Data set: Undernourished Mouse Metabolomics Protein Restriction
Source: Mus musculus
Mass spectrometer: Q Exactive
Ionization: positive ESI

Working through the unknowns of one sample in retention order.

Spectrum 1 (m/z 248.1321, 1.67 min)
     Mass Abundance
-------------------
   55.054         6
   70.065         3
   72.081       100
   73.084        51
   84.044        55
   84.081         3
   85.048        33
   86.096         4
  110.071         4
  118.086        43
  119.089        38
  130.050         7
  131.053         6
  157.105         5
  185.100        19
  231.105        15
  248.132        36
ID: [M+H]+ of C10H18N2O5; best candidate, uncertain: gamma-glutamylvaline, CC(C)C(NC(=O)CCC(N)C(=O)O)C(=O)O. Likely class: Carboxylic acids and derivatives. What was isolated is the M+1 isotope of that ion.

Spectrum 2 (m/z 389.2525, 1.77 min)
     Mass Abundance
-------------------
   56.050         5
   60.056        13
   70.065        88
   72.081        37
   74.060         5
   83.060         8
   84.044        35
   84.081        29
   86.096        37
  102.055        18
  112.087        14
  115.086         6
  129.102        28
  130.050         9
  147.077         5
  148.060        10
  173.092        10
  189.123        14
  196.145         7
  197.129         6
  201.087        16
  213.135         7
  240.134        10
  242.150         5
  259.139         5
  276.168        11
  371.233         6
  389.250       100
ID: Small ions: 148.060 C5H10NO4+, 147.077 C5H11N2O3+, 130.050 C5H8NO3+, 129.102 C6H13N2O+, 115.086 C5H11N2O+, 102.055 C4H8NO2+, 86.096 C5H12N+, 84.081 C5H10N+, 84.044 C4H6NO+, 83.060 C4H7N2+, 74.060 C3H8NO+, 72.081 C4H10N+, 70.065 C4H8N+, 56.050 C3H6N+.

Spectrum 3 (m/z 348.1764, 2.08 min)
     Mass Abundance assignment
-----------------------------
   60.045        17 C2H6NO+
   70.065         6  C4H8N+
   72.081         8 C4H10N+
   74.060        11 C3H8NO+
   84.044        17 C4H6NO+
   86.096       100 C5H12N+
   87.055        14 C3H7N2O+
   88.039         4
  101.071         3
  102.055         3
  110.072         3
  128.107         8 C7H14NO+
  130.050         6 C5H8NO3+
  140.071         8 C7H10NO2+
  148.061        24 C5H10NO4+
  173.129        81 C8H17N2O2+
  183.113         3
  187.144         9 C9H19N2O2+
  201.124        48 C9H17N2O3+
  203.103         8 C8H15N2O4+
  229.118         7 C10H17N2O4+
  231.097        10 C9H15N2O5+
  330.169         3
ID: Likely formula C14H25N3O7 ([M+H]+, ion C14H26N3O7+). Likely class: Polypeptides.
Chance of each structure for C14H25N3O7 [M+H]+: Leu-Ser-Glu, CC(C)CC(N)C(=O)NC(CO)C(=O)NC(CCC(=O)O)C(=O)O (0.17) | something else (0.83)

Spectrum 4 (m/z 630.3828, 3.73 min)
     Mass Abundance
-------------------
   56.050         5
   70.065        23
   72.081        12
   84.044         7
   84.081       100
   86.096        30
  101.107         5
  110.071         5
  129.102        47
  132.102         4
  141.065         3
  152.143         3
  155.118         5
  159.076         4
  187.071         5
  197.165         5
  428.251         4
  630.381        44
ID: Small ions: 155.118 C8H15N2O+, 129.102 C6H13N2O+, 101.107 C5H13N2+, 86.096 C5H12N+, 84.081 C5H10N+, 84.044 C4H6NO+, 72.081 C4H10N+, 70.065 C4H8N+.

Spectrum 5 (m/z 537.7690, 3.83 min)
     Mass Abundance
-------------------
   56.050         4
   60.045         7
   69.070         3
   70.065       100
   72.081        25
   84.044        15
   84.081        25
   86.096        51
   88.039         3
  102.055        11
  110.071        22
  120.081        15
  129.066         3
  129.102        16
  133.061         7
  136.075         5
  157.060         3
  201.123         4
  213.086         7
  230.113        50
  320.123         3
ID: Small ions: 136.075 C8H10NO+, 129.102 C6H13N2O+, 120.081 C8H10N+, 110.071 C5H8N3+, 102.055 C4H8NO2+, 86.096 C5H12N+, 84.081 C5H10N+, 84.044 C4H6NO+, 72.081 C4H10N+, 70.065 C4H8N+, 60.045 C2H6NO+.

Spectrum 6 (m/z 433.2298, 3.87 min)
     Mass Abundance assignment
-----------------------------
   56.050         5  C3H6N+
   60.044        11 C2H6NO+
   70.065        38  C4H8N+
   71.085        10  C5H11+
   72.081        39 C4H10N+
   74.060        12 C3H8NO+
   84.044        21 C4H6NO+
   84.081        12 C5H10N+
   85.101         7  C6H13+
   86.096       100 C5H12N+
  102.055        28 C4H8NO2+
  120.080         7 C8H10N+
  129.102        13 C6H13N2O+
  130.086         5 C6H12NO2+
  143.118         7 C7H15N2O+
  146.117        26 C7H16NO2+
  149.023         7 C8H5O3+
  155.082         6 C7H11N2O2+
  159.113         6 C7H15N2O2+
  173.092        17 C7H13N2O3+
  173.128        17 C8H17N2O2+
  187.108         5 C8H15N2O3+
  187.143         7 C9H19N2O2+
  201.087        16 C8H13N2O4+
  201.122         6 C9H17N2O3+
  215.139        15 C10H19N2O3+
  233.149        49 C10H21N2O4+
  288.119         7 C11H18N3O6+
ID: Likely formula C18H32N4O8 ([M+H]+, ion C18H33N4O8+). This scan alone may not settle the call.

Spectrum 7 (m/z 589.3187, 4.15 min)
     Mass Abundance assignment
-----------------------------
   56.050         9  C3H6N+
   70.065        50  C4H8N+
   72.081        33 C4H10N+
   74.060        16 C3H8NO+
   84.044        47 C4H6NO+
   84.081        25 C5H10N+
   86.096       100 C5H12N+
   88.039        53 C3H6NO2+
   98.024        11 C4H4NO2+
  101.071        14 C4H9N2O+
  102.055        11 C4H8NO2+
  110.071        11 C5H8N3+
  120.081        16 C8H10N+
  129.066         9 C5H9N2O2+
  129.102        16 C6H13N2O+
  133.061        55 C4H9N2O3+
  159.076         8 C6H11N2O3+
  187.144        25 C9H19N2O2+
  215.139        20 C10H19N2O3+
  226.082         8 C9H12N3O4+
  227.066        15
  244.092        49 C9H14N3O5+
  327.129        40
  345.140        32 C13H21N4O7+
  346.234         9 C16H32N3O5+
  440.212        36 C19H30N5O7+
  458.222        12
  571.306         8 C25H43N6O9+ loss of H2O
ID: Best ion formula, uncertain: C25H45N6O10+.
Chance of each structure for C25H44N6O10 [M+H]+: CCC(C)C(NC(=O)C(CCC(N)=O)NC(=O)C(CC(=O)O)NC(=O)C(CC(C)C)NC(=O)C(N)C(C)O)C(=O)O (0.08) | CCC(C)C(NC(=O)C(N)C(C)C)C(=O)NC(CC(=O)O)C(=O)NC(CC(=O)O)C(=O)NC(CCCCN)C(=O)O (0.04) | something else (0.88)

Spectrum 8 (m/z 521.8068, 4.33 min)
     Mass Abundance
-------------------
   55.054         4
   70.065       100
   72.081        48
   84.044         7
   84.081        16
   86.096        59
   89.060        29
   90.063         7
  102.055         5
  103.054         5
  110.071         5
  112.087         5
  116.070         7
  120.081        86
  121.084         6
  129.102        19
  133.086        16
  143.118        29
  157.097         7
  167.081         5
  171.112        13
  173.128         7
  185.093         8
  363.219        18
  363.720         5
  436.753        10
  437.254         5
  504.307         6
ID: Small ions: 173.128 C8H17N2O2+, 167.081 C8H11N2O2+, 157.097 C7H13N2O2+, 143.118 C7H15N2O+, 133.086 C6H13O3+, 129.102 C6H13N2O+, 120.081 C8H10N+, 116.070 C5H10NO2+, 112.087 C5H10N3+, 89.060 C4H9O2+, 86.096 C5H12N+, 84.081 C5H10N+, 84.044 C4H6NO+, 72.081 C4H10N+, 70.065 C4H8N+.

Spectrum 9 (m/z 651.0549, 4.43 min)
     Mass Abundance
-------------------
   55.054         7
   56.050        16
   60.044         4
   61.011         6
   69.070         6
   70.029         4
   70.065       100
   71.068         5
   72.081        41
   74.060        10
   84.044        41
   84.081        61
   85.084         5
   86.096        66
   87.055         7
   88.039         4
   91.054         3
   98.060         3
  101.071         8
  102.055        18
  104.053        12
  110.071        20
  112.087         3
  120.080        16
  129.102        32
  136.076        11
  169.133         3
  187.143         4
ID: Small ions: 136.076 C8H10NO+, 129.102 C6H13N2O+, 120.080 C8H10N+, 110.071 C5H8N3+, 102.055 C4H8NO2+, 101.071 C4H9N2O+, 87.055 C3H7N2O+, 86.096 C5H12N+, 84.081 C5H10N+, 84.044 C4H6NO+, 74.060 C3H8NO+, 72.081 C4H10N+, 70.065 C4H8N+, 69.070 C5H9+, 56.050 C3H6N+, 55.054 C4H7+.

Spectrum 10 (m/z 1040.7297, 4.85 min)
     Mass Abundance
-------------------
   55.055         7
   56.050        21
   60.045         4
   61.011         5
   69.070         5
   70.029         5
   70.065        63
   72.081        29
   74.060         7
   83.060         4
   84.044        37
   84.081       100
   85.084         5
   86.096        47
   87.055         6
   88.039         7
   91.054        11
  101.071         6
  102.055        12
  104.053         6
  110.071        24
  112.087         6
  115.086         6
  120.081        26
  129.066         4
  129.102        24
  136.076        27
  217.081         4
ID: Small ions: 136.076 C8H10NO+, 129.102 C6H13N2O+, 120.081 C8H10N+, 115.086 C5H11N2O+, 112.087 C5H10N3+, 110.071 C5H8N3+, 102.055 C4H8NO2+, 101.071 C4H9N2O+, 91.054 C7H7+, 88.039 C3H6NO2+, 87.055 C3H7N2O+, 86.096 C5H12N+, 84.081 C5H10N+, 84.044 C4H6NO+, 74.060 C3H8NO+, 72.081 C4H10N+, 70.065 C4H8N+, 69.070 C5H9+, 56.050 C3H6N+, 55.055 C4H7+.

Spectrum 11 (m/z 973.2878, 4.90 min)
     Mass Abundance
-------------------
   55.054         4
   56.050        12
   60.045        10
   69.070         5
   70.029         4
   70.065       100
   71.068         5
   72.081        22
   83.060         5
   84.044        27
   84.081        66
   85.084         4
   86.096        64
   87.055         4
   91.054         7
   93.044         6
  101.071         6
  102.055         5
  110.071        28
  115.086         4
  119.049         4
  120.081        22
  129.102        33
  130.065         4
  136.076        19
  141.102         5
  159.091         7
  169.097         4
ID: Small ions: 159.091 C10H11N2+, 136.076 C8H10NO+, 129.102 C6H13N2O+, 120.081 C8H10N+, 110.071 C5H8N3+, 101.071 C4H9N2O+, 93.044 C5H5N2+, 91.054 C7H7+, 86.096 C5H12N+, 84.081 C5H10N+, 84.044 C4H6NO+, 72.081 C4H10N+, 70.065 C4H8N+, 60.045 C2H6NO+, 56.050 C3H6N+.

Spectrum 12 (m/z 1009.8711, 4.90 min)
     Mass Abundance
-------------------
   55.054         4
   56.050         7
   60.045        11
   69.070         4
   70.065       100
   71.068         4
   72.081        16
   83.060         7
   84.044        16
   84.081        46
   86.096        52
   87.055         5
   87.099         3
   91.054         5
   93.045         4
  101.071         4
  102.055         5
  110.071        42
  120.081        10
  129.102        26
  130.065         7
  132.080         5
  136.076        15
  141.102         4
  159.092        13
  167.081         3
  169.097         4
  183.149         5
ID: Small ions: 159.092 C10H11N2+, 136.076 C8H10NO+, 130.065 C9H8N+, 129.102 C6H13N2O+, 120.081 C8H10N+, 110.071 C5H8N3+, 86.096 C5H12N+, 84.081 C5H10N+, 84.044 C4H6NO+, 83.060 C4H7N2+, 72.081 C4H10N+, 70.065 C4H8N+, 60.045 C2H6NO+, 56.050 C3H6N+.

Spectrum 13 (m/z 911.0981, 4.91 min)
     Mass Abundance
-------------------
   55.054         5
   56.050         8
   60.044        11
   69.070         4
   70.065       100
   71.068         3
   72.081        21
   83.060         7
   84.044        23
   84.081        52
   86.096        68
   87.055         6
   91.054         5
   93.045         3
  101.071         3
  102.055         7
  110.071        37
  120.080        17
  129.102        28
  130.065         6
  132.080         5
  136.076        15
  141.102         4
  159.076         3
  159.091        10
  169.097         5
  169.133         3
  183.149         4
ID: Small ions: 159.091 C10H11N2+, 136.076 C8H10NO+, 130.065 C9H8N+, 129.102 C6H13N2O+, 120.080 C8H10N+, 110.071 C5H8N3+, 102.055 C4H8NO2+, 87.055 C3H7N2O+, 86.096 C5H12N+, 84.081 C5H10N+, 84.044 C4H6NO+, 83.060 C4H7N2+, 72.081 C4H10N+, 70.065 C4H8N+, 60.044 C2H6NO+, 56.050 C3H6N+.

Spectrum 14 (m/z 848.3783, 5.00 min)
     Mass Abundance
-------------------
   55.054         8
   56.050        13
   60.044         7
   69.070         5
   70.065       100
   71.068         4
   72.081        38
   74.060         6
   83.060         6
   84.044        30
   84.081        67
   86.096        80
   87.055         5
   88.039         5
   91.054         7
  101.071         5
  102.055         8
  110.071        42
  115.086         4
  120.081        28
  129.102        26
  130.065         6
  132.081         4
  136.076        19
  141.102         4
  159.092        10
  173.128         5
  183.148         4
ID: Small ions: 159.092 C10H11N2+, 136.076 C8H10NO+, 130.065 C9H8N+, 129.102 C6H13N2O+, 120.081 C8H10N+, 110.071 C5H8N3+, 102.055 C4H8NO2+, 91.054 C7H7+, 87.055 C3H7N2O+, 86.096 C5H12N+, 84.081 C5H10N+, 84.044 C4H6NO+, 83.060 C4H7N2+, 74.060 C3H8NO+, 72.081 C4H10N+, 70.065 C4H8N+, 69.070 C5H9+, 60.044 C2H6NO+, 56.050 C3H6N+, 55.054 C4H7+.

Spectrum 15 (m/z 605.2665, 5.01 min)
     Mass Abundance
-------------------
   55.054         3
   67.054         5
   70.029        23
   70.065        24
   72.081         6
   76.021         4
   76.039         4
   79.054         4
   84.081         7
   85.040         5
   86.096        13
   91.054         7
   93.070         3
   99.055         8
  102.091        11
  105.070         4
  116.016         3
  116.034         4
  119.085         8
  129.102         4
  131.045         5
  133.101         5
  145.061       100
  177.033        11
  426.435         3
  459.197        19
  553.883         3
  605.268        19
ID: Small ions: 145.061 C5H9N2O3+, 133.101 C10H13+, 119.085 C9H11+, 102.091 C5H12NO+, 99.055 C4H7N2O+, 91.054 C7H7+, 86.096 C5H12N+, 85.040 C3H5N2O+, 84.081 C5H10N+, 72.081 C4H10N+, 70.065 C4H8N+, 70.029 C3H4NO+, 67.054 C5H7+. Ranked ion formulas (unconfirmed): C25H41N4O13+ (97% of fragment height).

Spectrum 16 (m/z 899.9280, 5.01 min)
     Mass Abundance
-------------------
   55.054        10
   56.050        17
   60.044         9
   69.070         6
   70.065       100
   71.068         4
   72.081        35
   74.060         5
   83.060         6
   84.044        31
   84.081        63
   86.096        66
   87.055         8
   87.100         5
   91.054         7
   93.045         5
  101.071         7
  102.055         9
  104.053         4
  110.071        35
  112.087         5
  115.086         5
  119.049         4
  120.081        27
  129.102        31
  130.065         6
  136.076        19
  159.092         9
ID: Small ions: 159.092 C10H11N2+, 136.076 C8H10NO+, 130.065 C9H8N+, 129.102 C6H13N2O+, 120.081 C8H10N+, 110.071 C5H8N3+, 102.055 C4H8NO2+, 101.071 C4H9N2O+, 91.054 C7H7+, 87.055 C3H7N2O+, 86.096 C5H12N+, 84.081 C5H10N+, 84.044 C4H6NO+, 83.060 C4H7N2+, 74.060 C3H8NO+, 72.081 C4H10N+, 70.065 C4H8N+, 69.070 C5H9+, 60.044 C2H6NO+, 56.050 C3H6N+, 55.054 C4H7+.

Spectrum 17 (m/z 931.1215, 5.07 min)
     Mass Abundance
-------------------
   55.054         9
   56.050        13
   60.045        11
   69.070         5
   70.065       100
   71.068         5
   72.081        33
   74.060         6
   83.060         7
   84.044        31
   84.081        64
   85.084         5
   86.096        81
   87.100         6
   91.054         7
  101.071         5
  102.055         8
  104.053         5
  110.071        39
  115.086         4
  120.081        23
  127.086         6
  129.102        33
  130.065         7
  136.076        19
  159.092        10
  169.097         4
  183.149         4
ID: Small ions: 159.092 C10H11N2+, 136.076 C8H10NO+, 130.065 C9H8N+, 129.102 C6H13N2O+, 127.086 C6H11N2O+, 120.081 C8H10N+, 110.071 C5H8N3+, 102.055 C4H8NO2+, 101.071 C4H9N2O+, 91.054 C7H7+, 86.096 C5H12N+, 84.081 C5H10N+, 84.044 C4H6NO+, 83.060 C4H7N2+, 74.060 C3H8NO+, 72.081 C4H10N+, 70.065 C4H8N+, 60.045 C2H6NO+, 56.050 C3H6N+, 55.054 C4H7+.

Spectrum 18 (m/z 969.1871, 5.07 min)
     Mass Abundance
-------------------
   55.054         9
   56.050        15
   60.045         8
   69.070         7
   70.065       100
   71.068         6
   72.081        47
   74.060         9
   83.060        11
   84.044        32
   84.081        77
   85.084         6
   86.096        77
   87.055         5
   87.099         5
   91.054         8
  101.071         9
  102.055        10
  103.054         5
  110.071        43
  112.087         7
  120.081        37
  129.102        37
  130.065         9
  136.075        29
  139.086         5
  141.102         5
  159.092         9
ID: Small ions: 159.092 C10H11N2+, 136.075 C8H10NO+, 130.065 C9H8N+, 129.102 C6H13N2O+, 120.081 C8H10N+, 112.087 C5H10N3+, 110.071 C5H8N3+, 103.054 C8H7+, 102.055 C4H8NO2+, 101.071 C4H9N2O+, 91.054 C7H7+, 87.055 C3H7N2O+, 86.096 C5H12N+, 84.081 C5H10N+, 84.044 C4H6NO+, 83.060 C4H7N2+, 74.060 C3H8NO+, 72.081 C4H10N+, 70.065 C4H8N+, 69.070 C5H9+, 60.045 C2H6NO+, 56.050 C3H6N+, 55.054 C4H7+.

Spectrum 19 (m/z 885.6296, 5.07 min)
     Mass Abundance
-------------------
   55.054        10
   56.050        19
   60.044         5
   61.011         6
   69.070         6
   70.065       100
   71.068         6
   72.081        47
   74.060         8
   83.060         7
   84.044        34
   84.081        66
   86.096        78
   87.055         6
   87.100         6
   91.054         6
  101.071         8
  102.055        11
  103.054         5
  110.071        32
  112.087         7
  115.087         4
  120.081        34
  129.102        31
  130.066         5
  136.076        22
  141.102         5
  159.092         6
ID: Small ions: 159.092 C10H11N2+, 136.076 C8H10NO+, 130.066 C9H8N+, 129.102 C6H13N2O+, 120.081 C8H10N+, 112.087 C5H10N3+, 110.071 C5H8N3+, 102.055 C4H8NO2+, 101.071 C4H9N2O+, 91.054 C7H7+, 87.055 C3H7N2O+, 86.096 C5H12N+, 84.081 C5H10N+, 84.044 C4H6NO+, 83.060 C4H7N2+, 74.060 C3H8NO+, 72.081 C4H10N+, 70.065 C4H8N+, 69.070 C5H9+, 60.044 C2H6NO+, 56.050 C3H6N+, 55.054 C4H7+.
